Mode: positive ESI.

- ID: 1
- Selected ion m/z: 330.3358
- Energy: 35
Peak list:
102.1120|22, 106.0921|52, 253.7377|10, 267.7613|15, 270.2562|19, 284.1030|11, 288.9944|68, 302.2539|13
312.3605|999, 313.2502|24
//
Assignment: Tentative composition C20H44NO2+. A better scan would help confirm this. Some main peaks are unassigned, so the spectrum may be mixed. Eluted at 2701 s.

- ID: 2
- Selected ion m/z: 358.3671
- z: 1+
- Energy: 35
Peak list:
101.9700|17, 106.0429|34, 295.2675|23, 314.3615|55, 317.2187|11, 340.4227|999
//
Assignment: Tentative composition C22H48NO2+. Some main peaks are unassigned, so the spectrum may be mixed. Eluted at 2705 s.

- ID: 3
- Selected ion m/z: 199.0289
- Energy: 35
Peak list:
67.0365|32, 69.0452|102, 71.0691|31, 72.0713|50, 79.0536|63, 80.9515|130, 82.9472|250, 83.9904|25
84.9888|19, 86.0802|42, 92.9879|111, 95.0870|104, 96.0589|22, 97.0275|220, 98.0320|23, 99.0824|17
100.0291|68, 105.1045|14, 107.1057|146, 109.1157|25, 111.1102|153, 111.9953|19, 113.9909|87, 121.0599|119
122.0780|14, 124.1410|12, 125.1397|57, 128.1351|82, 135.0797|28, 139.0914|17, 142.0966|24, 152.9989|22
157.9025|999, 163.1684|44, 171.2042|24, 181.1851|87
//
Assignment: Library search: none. No formula scored well. Low-mass fragments fit 69.0452 C3H5N2+. The spectrum may be mixed. Eluted at 2712 s.

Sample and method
MS platform: LTQ-FT (Thermo Fisher Scientific)
This injection: blank injection
Study: LC-MS analysis of parsley
Repository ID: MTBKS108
